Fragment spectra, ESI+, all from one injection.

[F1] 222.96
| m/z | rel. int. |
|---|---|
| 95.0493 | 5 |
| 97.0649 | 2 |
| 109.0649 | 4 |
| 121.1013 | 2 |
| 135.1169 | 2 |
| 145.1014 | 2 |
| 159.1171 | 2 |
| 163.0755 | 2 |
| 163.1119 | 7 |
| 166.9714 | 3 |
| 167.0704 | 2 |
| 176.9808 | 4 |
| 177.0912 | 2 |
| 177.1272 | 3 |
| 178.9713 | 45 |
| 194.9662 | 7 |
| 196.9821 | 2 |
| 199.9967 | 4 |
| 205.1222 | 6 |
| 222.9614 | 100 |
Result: Reads as inorganic or metal-containing ion. This scan alone may not settle the call. Eluted at 4.9 min.

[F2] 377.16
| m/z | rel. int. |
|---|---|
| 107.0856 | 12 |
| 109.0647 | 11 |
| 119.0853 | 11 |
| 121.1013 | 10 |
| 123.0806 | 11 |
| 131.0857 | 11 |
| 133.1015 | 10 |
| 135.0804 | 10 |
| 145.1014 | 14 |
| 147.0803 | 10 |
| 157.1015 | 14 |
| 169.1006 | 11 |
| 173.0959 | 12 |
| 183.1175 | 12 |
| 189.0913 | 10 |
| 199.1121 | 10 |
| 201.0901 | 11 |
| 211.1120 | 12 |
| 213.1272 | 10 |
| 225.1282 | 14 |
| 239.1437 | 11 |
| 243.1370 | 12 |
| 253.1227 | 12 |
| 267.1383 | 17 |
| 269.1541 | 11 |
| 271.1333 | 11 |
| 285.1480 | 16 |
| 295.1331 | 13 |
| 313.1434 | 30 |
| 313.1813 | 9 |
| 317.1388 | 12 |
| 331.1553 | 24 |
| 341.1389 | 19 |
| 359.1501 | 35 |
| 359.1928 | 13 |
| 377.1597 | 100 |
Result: Small ions: 169.1006 C13H13+, 157.1015 C12H13+, 145.1014 C11H13+, 133.1015 C10H13+, 131.0857 C10H11+, 123.0806 C8H11O+, 119.0853 C9H11+, 107.0856 C8H11+. Eluted at 5.3 min.

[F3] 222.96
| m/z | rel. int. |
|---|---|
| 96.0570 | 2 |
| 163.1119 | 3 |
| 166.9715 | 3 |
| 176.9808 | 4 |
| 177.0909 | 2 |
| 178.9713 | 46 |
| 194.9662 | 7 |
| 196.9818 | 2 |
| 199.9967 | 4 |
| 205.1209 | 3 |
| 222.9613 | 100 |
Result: Reads as inorganic or metal-containing ion. This scan alone may not settle the call. Eluted at 5.2 min.

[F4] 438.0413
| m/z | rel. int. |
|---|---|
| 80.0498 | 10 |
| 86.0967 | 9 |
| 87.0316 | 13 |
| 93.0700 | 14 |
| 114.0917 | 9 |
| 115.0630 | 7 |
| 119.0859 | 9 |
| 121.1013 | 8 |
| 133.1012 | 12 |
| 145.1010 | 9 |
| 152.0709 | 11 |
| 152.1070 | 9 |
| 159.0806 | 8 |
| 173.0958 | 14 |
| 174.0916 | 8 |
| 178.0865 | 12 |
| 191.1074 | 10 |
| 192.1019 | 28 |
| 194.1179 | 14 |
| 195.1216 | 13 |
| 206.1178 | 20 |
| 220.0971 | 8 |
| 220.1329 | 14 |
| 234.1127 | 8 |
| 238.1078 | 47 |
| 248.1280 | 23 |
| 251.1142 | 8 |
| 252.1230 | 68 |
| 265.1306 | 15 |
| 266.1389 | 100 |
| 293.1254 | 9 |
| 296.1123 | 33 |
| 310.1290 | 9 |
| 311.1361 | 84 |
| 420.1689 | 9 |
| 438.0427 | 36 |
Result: Small ions: 152.0709 C8H10NO2+, 145.1010 C11H13+, 133.1012 C10H13+, 119.0859 C9H11+, 114.0917 C6H12NO+, 93.0700 C7H9+, 86.0967 C5H12N+, 80.0498 C5H6N+. Eluted at 4.9 min.

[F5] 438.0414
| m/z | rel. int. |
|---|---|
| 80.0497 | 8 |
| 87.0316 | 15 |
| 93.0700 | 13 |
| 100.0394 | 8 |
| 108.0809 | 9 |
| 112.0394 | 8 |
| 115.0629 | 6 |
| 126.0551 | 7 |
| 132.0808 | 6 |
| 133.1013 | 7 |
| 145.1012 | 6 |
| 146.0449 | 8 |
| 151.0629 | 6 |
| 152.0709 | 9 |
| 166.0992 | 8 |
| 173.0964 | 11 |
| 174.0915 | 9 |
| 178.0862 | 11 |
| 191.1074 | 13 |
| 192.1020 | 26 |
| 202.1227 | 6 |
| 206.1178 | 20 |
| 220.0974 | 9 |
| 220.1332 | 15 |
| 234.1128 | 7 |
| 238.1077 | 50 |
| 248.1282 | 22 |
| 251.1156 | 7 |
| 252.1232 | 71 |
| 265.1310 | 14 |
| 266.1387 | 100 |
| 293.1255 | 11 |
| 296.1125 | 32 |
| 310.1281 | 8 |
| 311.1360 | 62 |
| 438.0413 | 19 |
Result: Small ions: 152.0709 C8H10NO2+, 133.1013 C10H13+, 126.0551 C6H8NO2+, 112.0394 C5H6NO2+, 108.0809 C7H10N+, 100.0394 C4H6NO2+, 93.0700 C7H9+, 80.0497 C5H6N+. Eluted at 5.0 min.

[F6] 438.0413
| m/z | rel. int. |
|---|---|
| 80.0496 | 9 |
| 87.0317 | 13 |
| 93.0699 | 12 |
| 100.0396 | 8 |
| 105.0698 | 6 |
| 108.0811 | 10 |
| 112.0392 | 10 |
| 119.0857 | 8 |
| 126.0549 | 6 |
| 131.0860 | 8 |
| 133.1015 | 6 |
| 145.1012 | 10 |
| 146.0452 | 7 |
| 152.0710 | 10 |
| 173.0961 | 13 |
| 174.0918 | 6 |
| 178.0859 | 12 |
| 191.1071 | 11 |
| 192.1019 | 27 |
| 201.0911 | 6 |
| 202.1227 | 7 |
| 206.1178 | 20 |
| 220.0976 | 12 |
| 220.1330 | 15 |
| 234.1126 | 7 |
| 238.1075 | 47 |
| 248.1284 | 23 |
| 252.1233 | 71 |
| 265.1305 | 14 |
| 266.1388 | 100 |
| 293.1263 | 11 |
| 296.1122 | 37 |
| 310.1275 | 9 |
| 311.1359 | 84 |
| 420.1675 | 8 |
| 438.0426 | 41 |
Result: Small ions: 152.0710 C8H10NO2+, 145.1012 C11H13+, 119.0857 C9H11+, 112.0392 C5H6NO2+, 108.0811 C7H10N+, 100.0396 C4H6NO2+, 93.0699 C7H9+, 80.0496 C5H6N+. Eluted at 4.7 min.

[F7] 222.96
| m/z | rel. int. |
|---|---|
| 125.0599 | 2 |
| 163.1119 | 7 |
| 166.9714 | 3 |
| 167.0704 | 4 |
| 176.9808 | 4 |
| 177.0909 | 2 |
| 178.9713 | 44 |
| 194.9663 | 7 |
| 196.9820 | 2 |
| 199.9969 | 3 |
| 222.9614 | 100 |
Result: Reads as inorganic or metal-containing ion. This scan alone may not settle the call. Eluted at 4.6 min.

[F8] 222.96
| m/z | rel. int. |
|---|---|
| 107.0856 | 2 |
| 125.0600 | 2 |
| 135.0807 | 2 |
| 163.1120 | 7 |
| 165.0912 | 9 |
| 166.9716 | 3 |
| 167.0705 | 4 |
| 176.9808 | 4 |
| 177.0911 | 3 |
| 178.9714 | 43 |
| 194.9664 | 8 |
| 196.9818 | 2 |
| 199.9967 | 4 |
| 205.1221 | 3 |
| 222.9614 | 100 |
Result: Reads as inorganic or metal-containing ion. This scan alone may not settle the call. Eluted at 4.7 min.

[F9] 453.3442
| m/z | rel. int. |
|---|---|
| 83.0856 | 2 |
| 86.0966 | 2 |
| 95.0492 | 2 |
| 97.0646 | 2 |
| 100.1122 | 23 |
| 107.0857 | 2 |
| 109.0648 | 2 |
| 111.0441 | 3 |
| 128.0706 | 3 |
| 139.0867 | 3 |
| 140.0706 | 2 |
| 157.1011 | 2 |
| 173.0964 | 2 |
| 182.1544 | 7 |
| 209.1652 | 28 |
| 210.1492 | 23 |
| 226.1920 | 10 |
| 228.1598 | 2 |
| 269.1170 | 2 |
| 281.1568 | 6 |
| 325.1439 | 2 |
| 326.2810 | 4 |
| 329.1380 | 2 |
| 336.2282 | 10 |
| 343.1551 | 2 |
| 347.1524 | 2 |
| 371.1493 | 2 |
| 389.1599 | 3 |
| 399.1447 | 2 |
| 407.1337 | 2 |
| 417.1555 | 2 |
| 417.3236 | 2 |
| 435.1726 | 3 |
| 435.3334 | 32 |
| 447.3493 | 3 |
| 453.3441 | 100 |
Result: Small ions: 157.1011 C12H13+, 107.0857 C8H11+, 100.1122 C6H14N+, 95.0492 C6H7O+, 86.0966 C5H12N+, 83.0856 C6H11+. Eluted at 4.7 min.

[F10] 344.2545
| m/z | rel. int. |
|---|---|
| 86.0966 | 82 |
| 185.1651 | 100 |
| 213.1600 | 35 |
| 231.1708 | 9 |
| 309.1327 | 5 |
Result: Small ions: 86.0966 C5H12N+. Possible markers: 86.0966 (leucine or isoleucine immonium). Eluted at 4.6 min.

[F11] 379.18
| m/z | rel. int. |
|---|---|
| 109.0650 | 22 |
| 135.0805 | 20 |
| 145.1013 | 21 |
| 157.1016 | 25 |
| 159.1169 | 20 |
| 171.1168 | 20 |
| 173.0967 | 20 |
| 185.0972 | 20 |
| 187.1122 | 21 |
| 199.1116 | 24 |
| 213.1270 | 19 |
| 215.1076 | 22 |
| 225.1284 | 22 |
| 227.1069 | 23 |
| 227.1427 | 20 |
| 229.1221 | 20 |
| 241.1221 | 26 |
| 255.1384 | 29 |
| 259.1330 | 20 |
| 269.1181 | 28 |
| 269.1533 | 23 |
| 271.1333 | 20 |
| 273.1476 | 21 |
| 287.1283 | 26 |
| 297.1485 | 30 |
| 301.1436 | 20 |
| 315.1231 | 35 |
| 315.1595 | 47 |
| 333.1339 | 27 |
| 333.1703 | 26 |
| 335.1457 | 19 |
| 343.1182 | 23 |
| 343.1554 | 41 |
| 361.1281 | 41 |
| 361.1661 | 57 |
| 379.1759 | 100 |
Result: Likely calcium adduct ion: CaC16H34NO4Cl+. Eluted at 5.2 min.

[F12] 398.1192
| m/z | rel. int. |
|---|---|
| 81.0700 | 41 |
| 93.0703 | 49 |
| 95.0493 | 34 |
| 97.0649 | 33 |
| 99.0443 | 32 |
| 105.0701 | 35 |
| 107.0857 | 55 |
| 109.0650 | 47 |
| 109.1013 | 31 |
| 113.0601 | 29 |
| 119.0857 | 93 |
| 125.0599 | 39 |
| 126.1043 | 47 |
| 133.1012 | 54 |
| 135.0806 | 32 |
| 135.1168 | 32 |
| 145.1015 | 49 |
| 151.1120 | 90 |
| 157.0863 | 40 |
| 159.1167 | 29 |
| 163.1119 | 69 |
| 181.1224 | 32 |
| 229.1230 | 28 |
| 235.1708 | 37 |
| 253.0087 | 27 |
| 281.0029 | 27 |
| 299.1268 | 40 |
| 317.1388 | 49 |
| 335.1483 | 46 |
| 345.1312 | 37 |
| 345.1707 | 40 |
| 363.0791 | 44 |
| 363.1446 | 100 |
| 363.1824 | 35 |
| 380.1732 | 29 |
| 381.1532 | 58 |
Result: Small ions: 163.1119 C11H15O+, 151.1120 C10H15O+, 145.1015 C11H13+, 133.1012 C10H13+, 119.0857 C9H11+, 109.0650 C7H9O+, 107.0857 C8H11+, 93.0703 C7H9+. Eluted at 5.1 min.

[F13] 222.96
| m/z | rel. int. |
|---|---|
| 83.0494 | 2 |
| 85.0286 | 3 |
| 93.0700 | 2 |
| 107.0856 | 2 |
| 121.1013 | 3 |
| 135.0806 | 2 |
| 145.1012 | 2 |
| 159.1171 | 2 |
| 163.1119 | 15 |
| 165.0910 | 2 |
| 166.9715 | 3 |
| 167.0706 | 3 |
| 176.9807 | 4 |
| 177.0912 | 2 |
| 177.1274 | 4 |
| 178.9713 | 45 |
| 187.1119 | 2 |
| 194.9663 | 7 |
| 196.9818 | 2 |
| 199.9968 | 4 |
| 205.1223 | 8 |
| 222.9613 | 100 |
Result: Reads as inorganic or metal-containing ion. This scan alone may not settle the call. Eluted at 4.8 min.

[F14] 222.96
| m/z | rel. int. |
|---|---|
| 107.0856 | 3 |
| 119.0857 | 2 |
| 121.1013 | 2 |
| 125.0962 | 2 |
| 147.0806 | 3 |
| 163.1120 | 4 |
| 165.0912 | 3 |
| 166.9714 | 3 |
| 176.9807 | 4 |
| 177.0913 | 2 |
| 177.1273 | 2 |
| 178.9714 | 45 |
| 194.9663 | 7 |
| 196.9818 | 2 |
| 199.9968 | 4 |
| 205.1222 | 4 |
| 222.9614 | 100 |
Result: Unassigned. Eluted at 5.1 min.

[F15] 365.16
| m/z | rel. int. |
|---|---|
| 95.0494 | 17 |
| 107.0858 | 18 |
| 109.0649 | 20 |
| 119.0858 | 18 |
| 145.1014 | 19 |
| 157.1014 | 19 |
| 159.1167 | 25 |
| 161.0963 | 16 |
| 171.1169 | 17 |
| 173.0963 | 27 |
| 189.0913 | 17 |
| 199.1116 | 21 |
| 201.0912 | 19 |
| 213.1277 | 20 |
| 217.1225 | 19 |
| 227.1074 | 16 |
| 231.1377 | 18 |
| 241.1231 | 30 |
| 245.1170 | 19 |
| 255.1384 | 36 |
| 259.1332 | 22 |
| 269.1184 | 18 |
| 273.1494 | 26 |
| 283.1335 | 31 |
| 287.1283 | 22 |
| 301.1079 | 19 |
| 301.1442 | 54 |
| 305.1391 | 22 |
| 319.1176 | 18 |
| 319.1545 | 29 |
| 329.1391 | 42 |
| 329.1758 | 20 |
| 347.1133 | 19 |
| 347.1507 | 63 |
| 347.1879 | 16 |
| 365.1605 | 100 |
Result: Small ions: 171.1169 C13H15+, 159.1167 C12H15+, 157.1014 C12H13+, 145.1014 C11H13+, 119.0858 C9H11+, 109.0649 C7H9O+, 107.0858 C8H11+, 95.0494 C6H7O+. Eluted at 5.0 min.

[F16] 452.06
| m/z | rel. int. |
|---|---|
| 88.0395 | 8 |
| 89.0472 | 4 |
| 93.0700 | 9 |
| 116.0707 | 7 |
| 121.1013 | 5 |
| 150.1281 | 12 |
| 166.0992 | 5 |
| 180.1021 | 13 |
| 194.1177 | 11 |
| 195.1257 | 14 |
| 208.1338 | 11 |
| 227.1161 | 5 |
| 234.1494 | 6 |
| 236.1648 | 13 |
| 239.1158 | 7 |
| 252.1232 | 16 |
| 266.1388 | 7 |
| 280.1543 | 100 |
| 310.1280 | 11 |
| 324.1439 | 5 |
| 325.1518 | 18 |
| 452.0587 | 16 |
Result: Small ions: 150.1281 C10H16N+, 116.0707 C5H10NO2+, 93.0700 C7H9+, 88.0395 C3H6NO2+. Eluted at 4.9 min.

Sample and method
Species named by the depositors: Pseudonitzschia
MS platform: Q-Exactive
Study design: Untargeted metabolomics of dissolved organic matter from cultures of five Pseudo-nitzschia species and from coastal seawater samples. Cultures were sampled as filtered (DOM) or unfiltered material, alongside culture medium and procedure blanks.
Sample: extract: unfiltered; setting: coastal seawater site; material: coastal seawater dissolved organic matter
Data set: Pseudonitzschia Metabolomes
Repository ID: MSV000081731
